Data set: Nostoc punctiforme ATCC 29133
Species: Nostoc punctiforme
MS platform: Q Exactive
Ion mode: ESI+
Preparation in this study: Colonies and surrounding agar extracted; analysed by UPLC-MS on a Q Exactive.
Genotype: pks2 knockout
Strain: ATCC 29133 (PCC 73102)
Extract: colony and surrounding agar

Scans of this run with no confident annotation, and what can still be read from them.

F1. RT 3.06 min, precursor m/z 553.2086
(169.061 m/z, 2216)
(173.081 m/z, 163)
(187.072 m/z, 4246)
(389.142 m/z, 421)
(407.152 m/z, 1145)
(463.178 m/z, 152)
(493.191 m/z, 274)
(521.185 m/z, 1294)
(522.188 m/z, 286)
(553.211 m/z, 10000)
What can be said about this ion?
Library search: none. Formula: undetermined. Losses from the precursor: CH4O to 521.185, C6H10O4 to 407.152.

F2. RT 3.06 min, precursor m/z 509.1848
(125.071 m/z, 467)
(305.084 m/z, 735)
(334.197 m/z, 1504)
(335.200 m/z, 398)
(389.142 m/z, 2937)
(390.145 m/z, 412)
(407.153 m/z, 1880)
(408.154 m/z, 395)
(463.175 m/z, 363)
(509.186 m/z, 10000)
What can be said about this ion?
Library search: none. Formula: undetermined.

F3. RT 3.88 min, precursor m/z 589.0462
(77.872 m/z, 345)
(97.029 m/z, 672) "C5H5O2+"
(136.062 m/z, 352)
(137.000 m/z, 376)
(152.057 m/z, 10000) "C4H10NO5+"
(200.932 m/z, 635)
(329.016 m/z, 1136)
(347.023 m/z, 474)
(426.991 m/z, 3909)
(433.169 m/z, 415)
Best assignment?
[M+Na]+ of C15H24N2O17P2; a weak lead is Uridine diphosphate glucose, O=c1nc(O)ccn1C1OC(COP(=O)(O)OP(=O)(O)OC2OC(CO)C(O)C(O)C2O)C(O)C1O or something close to it. Likely class: Pyrimidine nucleotides. Confidence 0.50.
Candidates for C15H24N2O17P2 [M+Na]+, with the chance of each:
- Uridine diphosphate glucose, O=c1nc(O)ccn1C1OC(COP(=O)(O)OP(=O)(O)OC2OC(CO)C(O)C(O)C2O)C(O)C1O, p=50%
- O=c1ccn(C2OC(COP(=O)(O)OP(=O)(O)OC3OC(C(O)CO)C(O)C3O)C(O)C2O)c(=O)[nH]1, p=9%
- O=c1ccn(C2OC(COP(=O)(OC3OC(CO)C(O)C(O)C3O)OP(=O)(O)O)C(O)C2O)c(=O)[nH]1, p=9%
- O=CC(O)C(O)C(O)C(CO)OP(=O)(OCC1OC(n2ccc(=O)[nH]c2=O)C(O)C1O)OP(=O)(O)O, p=5%
- O=c1ccn(C2OC(COP(=O)(O)OP(=O)(O)OCC3(O)OC(CO)C(O)C3O)C(O)C2O)c(=O)[nH]1, p=5%
- other, p=22%

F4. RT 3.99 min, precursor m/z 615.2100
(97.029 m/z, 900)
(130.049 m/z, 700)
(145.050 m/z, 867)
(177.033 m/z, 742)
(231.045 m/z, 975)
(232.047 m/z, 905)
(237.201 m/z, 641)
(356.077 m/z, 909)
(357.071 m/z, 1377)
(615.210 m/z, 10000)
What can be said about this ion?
Composition C22H40NaO18+; not identified further. Another ion of the same compound would help confirm this.

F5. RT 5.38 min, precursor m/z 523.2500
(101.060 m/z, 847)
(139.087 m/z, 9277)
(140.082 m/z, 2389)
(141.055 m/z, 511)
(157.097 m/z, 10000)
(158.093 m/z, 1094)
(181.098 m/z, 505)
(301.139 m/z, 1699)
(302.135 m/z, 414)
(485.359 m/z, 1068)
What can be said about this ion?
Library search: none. Formula: undetermined. Fragments with one fitting formula: 158.093 C6H12N3O2+, 140.082 C6H10N3O+.

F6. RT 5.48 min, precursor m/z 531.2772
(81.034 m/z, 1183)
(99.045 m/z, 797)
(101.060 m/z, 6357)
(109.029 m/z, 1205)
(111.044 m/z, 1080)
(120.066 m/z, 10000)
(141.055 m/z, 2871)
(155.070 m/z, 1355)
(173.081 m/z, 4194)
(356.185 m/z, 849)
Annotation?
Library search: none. Formula: undetermined. Fragments with one fitting formula: 120.066 C4H10NO3+.

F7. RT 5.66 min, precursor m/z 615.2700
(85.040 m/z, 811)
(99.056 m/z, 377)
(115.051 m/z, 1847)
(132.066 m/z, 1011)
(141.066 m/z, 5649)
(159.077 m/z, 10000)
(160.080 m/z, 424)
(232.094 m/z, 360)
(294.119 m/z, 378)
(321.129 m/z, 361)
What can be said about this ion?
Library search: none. Formula: undetermined. Fragments with one fitting formula: 159.077 C6H11N2O3+, 141.066 C6H9N2O2+, 132.066 C5H10NO3+, 115.051 C4H7N2O2+, 85.040 C3H5N2O+.

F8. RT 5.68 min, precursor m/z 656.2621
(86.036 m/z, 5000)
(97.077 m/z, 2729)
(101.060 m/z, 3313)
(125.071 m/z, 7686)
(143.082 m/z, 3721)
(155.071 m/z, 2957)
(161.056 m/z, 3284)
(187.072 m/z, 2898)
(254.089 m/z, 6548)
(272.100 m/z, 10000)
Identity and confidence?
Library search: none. Formula: undetermined. Fragments with one fitting formula: 143.082 C6H11N2O2+, 97.077 C5H9N2+.
